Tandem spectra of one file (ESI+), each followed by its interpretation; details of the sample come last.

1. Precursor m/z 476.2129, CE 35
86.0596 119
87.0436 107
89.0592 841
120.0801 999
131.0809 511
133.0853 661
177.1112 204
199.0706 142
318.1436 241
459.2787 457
Ion formula probably C22H30N5O7+. The spectrum may be mixed. RT = 446 s.
Peaks: 318.1436: C16H20N3O4+ loss of C6H10N2O3; 199.0706: C8H11N2O4+; 177.1112: C8H17O4+; 133.0853: C6H13O3+; 131.0809: C5H11N2O2+; 120.0801: C8H10N+; 89.0592: C4H9O2+; 87.0436: C4H7O2+; 86.0596: C4H8NO+

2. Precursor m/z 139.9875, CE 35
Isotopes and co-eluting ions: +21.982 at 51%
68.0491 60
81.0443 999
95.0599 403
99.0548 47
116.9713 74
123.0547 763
Likely inorganic or metal-containing ion. This scan alone may not settle the call. RT = 446 s

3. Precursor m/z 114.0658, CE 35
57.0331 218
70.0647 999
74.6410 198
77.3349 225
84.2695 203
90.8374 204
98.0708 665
Likely formula C4H7N3O ([M+H]+, ion C4H8N3O+). The spectrum may be mixed. RT = 447 s

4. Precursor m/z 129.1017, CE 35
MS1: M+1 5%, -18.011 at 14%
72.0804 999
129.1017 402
Likely formula C6H12N2O ([M+H]+, ion C6H13N2O+). Likely class: Carboxylic acids and derivatives. RT = 447 s.
Possible structures for C6H12N2O [M+H]+ (probability): 2-amino-1-pyrrolidin-1-ylethanone, NCC(=O)N1CCCC1: 32%; other: 68%
Peaks: 129.1017: C6H13N2O+ (precursor); 72.0804: C4H10N+ loss of C2H3NO

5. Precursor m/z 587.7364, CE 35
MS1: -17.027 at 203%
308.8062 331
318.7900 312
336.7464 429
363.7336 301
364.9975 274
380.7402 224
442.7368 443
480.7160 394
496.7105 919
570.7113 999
Likely inorganic or metal-containing ion. RT = 448 s

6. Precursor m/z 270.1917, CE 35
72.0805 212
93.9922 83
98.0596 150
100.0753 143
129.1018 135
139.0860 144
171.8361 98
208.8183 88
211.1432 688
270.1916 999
Ion formula probably C12H24N5O2+. This scan alone may not settle the call. RT = 449 s.
Possible structures for C12H23N5O2 [M+H]+ (probability): cyclo(L-Leu-Arg), CC(C)CC1NC(=O)C(CCCNC(=N)N)NC1=O: 29%; other: 71%
Peaks: 270.1916: C12H24N5O2+ (precursor); 211.1432: C11H19N2O2+ loss of CH5N3; 139.0860: C7H11N2O+ loss of C5H13N3O; 129.1018: C6H13N2O+ loss of C6H11N3O; 100.0753: C5H10NO+ loss of C7H14N4O; 98.0596: C5H8NO+ loss of C7H16N4O; 93.9922: C4NO2+ loss of C8H24N4; 72.0805: C4H10N+ loss of C8H14N4O2

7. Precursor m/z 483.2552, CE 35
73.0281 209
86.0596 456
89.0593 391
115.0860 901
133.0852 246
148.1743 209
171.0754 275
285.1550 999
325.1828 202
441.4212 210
Ion formula probably C23H40NaO9+. This spectrum alone may not be enough to confirm it. Much of the strong signal is not assigned to this ion. The spectrum may be mixed. RT = 450 s

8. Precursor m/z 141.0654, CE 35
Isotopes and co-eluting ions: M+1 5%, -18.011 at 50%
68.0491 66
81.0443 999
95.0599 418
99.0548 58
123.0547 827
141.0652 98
[M+H]+ of C6H8N2O2; best candidate, uncertain: imidazole propionate, O=C(O)CCc1c[nH]cn1. Likely class: Azoles. RT = 450 s.
Possible structures for C6H8N2O2 [M+H]+ (probability): imidazole propionate, O=C(O)CCc1c[nH]cn1: 53%; 2-(1,2-dihydropyrazin-2-yl)acetic acid, O=C(O)CC1C=NC=CN1: 5%; other: 42%
Peaks: 141.0652: C6H9N2O2+ (precursor); 123.0547: C6H7N2O+ loss of H2O; 99.0548: C4H7N2O+ loss of C2H2O; 95.0599: C5H7N2+ loss of CH2O2; 81.0443: C4H5N2+ loss of C2H4O2; 68.0491: C4H6N+ loss of C2H3NO2

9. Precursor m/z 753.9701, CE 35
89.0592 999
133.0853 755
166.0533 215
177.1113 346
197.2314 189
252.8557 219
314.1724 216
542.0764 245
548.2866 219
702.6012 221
Not annotated. RT = 453 s

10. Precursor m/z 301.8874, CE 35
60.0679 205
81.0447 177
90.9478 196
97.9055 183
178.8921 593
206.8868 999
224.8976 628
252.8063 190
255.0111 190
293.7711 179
Likely inorganic or metal-containing ion. RT = 453 s

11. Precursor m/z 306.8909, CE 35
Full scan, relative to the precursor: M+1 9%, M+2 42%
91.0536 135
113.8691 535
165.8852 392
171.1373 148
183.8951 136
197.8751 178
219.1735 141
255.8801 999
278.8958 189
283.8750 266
Likely inorganic or metal-containing ion. RT = 454 s

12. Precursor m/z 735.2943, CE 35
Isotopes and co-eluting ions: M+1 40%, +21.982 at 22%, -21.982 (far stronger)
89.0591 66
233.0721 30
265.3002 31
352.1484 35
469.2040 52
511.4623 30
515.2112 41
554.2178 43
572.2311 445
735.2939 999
Ion formula probably C34H44N6NaO11+. RT = 454 s.
Peaks: 735.2939: C34H44N6NaO11+ (precursor); 554.2178: C25H33N5NaO8+ loss of C9H11NO3; 352.1484: C16H22N3O6+; 89.0591: C4H9O2+

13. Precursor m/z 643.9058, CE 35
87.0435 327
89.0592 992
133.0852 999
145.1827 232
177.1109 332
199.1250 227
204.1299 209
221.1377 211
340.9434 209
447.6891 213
No annotation. The spectrum may be mixed. RT = 455 s

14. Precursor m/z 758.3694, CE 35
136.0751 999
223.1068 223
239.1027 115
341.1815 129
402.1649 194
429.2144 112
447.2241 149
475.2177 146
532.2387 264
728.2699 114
Unassigned. RT = 455 s

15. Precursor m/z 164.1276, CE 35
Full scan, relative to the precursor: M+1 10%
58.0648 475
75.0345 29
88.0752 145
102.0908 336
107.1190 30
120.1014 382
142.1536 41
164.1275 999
Likely tris(2-hydroxyethyl)-methylazanium, C[N+](CCO)(CCO)CCO (C7H18NO3, [M]+). Likely class: Organonitrogen compounds. RT = 456 s.
Possible structures for C7H18NO3 [M]+ (probability): tris(2-hydroxyethyl)-methylazanium, C[N+](CCO)(CCO)CCO: 75%; other: 25%
Peaks: 164.1275: C7H18NO3+ (precursor); 120.1014: C5H14NO2+ loss of C2H4O; 102.0908: C5H12NO+ loss of C2H6O2; 88.0752: C4H10NO+ loss of C3H8O2; 58.0648: C3H8N+ loss of C4H10O3

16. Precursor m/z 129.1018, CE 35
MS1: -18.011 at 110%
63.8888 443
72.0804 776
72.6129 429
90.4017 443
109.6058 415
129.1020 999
The ion is C6H13N2O+. This scan alone may not settle the call. RT = 456 s

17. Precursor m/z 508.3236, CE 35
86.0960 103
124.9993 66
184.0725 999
Ranked ion formulas (unconfirmed): C26H47NNaO7+ 0.12. RT = 457 s

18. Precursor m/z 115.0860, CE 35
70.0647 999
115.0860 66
Likely formula C5H10N2O ([M+H]+, ion C5H11N2O+). Likely class: Carboxylic acids and derivatives. RT = 458 s.
Possible structures (probability): 3-aminopiperidin-2-one, NC1CCCNC1=O as [M+H]+: 33%; Ornithine, NCCCC(N)C(=O)O as [M+H-H2O]+: 18%; other: 49%
Peaks: 115.0860: C5H11N2O+ (precursor); 70.0647: C4H8N+ loss of CH3NO

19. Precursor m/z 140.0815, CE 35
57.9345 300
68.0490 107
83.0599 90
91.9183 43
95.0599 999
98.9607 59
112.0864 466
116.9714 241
Likely formula C6H9N3O ([M+H]+, ion C6H10N3O+). The spectrum may be mixed. RT = 459 s.
Possible structures for C6H9N3O [M+H]+ (probability): N-[2-(1H-imidazol-5-yl)ethyl]formamide, O=CNCCc1cnc[nH]1: 35%; other: 65%
Peaks: 112.0864: C5H10N3+ loss of CO; 95.0599: C5H7N2+ loss of CH3NO; 83.0599: C4H7N2+ loss of C2H3NO; 68.0490: C4H6N+ loss of C2H4N2O

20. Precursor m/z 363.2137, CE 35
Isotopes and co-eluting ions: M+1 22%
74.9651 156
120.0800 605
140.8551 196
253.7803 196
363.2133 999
Likely formula C17H26N6O3 ([M+H]+, ion C17H27N6O3+). This scan alone may not settle the call. RT = 459 s.
Possible structures for C17H26N6O3 [M+H]+ (probability): NC(=O)C(Cc1ccccc1)NC(=O)CNC(=O)CCCCN=C(N)N (in silico): 16%; other: 84%
Peaks: 363.2133: C17H27N6O3+ (precursor); 120.0800: C8H10N+

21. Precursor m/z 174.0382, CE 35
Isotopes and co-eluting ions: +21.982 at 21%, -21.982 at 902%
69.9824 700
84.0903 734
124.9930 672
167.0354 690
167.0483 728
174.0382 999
The ion is C5H5N5NaO+. Another ion of the same compound would help confirm this. Much of the strong signal is not assigned to this ion. RT = 459 s

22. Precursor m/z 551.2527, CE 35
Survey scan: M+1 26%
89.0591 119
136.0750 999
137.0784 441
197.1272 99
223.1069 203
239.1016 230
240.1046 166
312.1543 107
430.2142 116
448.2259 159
Likely formula C25H35N5O9 ([M+H]+, ion C25H36N5O9+). Likely class: Polypeptides. The selected precursor is its M+1 isotope peak. RT = 461 s

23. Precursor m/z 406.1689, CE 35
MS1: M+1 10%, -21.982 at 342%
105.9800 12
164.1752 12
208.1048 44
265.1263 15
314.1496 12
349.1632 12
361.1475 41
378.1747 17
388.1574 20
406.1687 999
Likely formula C16H25N5O6 ([M+Na]+, ion C16H25N5NaO6+). Another ion of the same compound would help confirm this. RT = 462 s.
Peaks: 406.1687: C16H25N5NaO6+ (precursor); 388.1574: C16H23N5NaO5+ loss of H2O; 361.1475: C15H22N4NaO5+ loss of CH3NO; 265.1263: C10H18N4NaO3+ loss of C6H7NO3; 208.1048: C8H15N3NaO2+ loss of C8H10N2O4

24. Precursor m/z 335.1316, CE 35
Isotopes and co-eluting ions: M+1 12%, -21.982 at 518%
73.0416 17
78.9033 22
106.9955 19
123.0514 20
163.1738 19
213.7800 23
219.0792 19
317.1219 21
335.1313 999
The ion is C13H20N4NaO5+. This scan alone may not settle the call. RT = 462 s

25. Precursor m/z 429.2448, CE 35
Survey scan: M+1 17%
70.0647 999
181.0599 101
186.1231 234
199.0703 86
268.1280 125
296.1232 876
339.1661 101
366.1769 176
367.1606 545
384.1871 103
Neutral losses: C2H7N to 384.1871. RT = 462 s

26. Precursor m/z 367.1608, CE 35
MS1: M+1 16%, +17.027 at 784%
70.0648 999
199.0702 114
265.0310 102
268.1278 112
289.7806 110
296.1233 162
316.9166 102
Ion formula probably C16H23N4O6+. Another ion of the same compound would help confirm this. RT = 462 s.
Peaks: 296.1233: C13H18N3O5+ loss of C3H5NO; 268.1278: C12H18N3O4+ loss of C4H5NO2; 265.0310: C10H7N3O6+•; 199.0702: C8H11N2O4+ loss of C8H12N2O2; 70.0648: C4H8N+

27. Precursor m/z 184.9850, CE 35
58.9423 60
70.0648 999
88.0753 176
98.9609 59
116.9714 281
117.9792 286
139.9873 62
Likely inorganic or metal-containing ion. The spectrum may be mixed. RT = 462 s

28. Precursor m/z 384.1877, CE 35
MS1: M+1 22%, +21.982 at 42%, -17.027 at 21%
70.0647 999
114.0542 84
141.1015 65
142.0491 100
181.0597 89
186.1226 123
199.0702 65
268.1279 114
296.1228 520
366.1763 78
Likely formula C16H25N5O6 ([M+H]+, ion C16H26N5O6+). RT = 463 s.
Possible structures for C16H25N5O6 [M+H]+ (probability): CC(NC(=O)C1CCCN1C(=O)CNC(=O)C1CC(O)CN1C=O)C(N)=O (in silico): 19%; other: 81%
Peaks: 366.1763: C16H24N5O5+ loss of H2O; 296.1228: C13H18N3O5+ loss of C3H8N2O; 268.1279: C12H18N3O4+ loss of C4H8N2O2; 199.0702: C8H11N2O4+ loss of C8H15N3O2; 186.1226: C8H16N3O2+ loss of C8H10N2O4; 181.0597: C8H9N2O3+; 142.0491: C6H8NO3+; 141.1015: C7H13N2O+; 114.0542: C5H8NO2+; 70.0647: C4H8N+

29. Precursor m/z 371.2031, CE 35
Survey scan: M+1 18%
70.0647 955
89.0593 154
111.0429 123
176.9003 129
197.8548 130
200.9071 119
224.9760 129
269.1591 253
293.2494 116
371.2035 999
Not annotated. RT = 464 s

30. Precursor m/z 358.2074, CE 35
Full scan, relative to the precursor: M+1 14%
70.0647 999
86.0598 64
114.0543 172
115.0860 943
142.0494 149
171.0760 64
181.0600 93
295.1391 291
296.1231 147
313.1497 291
Ion formula probably C15H28N5O5+. This scan alone may not settle the call. RT = 464 s.
Peaks: 313.1497: C13H21N4O5+ loss of C2H7N; 295.1391: C13H19N4O4+ loss of C2H9NO; 181.0600: C8H9N2O3+ loss of C7H19N3O2; 171.0760: C7H11N2O3+ loss of C8H17N3O2; 142.0494: C6H8NO3+; 115.0860: C5H11N2O+; 114.0543: C5H8NO2+; 86.0598: C4H8NO+; 70.0647: C4H8N+

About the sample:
Mass spectrometer: Obitrap ID-X Tribrid
Method: HILIC, positive ESI, metabolomics
Run type: pooled QC
Sample: material: Bone
Project: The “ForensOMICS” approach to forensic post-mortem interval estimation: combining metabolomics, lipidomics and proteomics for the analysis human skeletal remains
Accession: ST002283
